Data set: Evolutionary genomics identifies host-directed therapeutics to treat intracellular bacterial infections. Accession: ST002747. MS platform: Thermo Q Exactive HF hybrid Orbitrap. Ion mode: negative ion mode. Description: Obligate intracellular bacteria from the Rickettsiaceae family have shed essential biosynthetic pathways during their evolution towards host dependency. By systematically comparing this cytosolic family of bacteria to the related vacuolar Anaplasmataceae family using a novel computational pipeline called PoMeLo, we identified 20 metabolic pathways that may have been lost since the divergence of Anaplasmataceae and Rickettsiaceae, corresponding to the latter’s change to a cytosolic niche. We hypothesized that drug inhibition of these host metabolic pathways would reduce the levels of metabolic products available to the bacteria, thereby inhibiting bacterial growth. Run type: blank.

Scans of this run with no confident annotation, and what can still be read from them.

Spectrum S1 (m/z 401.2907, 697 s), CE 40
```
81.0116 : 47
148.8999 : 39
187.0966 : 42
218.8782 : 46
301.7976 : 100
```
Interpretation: Best ion formula, uncertain: C22H41O6-. Much of the strong signal is not assigned to this ion.

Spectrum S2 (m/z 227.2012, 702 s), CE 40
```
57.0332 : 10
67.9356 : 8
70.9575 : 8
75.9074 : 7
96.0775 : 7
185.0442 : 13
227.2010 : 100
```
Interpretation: Best ion formula, uncertain: C14H27O2-.

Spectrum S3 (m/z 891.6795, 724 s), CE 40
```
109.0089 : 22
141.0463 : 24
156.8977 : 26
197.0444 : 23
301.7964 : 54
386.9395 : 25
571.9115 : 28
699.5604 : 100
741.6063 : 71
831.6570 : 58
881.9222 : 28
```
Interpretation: Losses from the precursor: C2H4O2 to 831.6570. Formula: undetermined. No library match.

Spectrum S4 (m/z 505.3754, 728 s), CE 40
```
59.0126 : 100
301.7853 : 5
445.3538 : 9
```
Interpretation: Ranked ion formulas (unconfirmed): C28H49N4O4- (score 0.46, explains 63%). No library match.

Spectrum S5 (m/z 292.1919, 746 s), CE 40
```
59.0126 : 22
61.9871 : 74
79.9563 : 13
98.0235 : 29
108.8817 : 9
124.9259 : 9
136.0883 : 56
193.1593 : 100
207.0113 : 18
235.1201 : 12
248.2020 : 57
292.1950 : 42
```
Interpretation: Losses from the precursor: CO2 to 248.2020. Formula: undetermined. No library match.

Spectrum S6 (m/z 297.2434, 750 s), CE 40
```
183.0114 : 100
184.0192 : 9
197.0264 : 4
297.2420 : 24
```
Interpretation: C18H33O3-; most likely C18H34O3 as [M-H]-. No structure assigned. The spectrum may be mixed.

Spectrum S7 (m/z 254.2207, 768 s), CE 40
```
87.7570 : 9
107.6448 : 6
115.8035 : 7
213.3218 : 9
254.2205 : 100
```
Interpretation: Best ion formula, uncertain: C16H29O2-. What was isolated is the M+1 isotope of that ion.
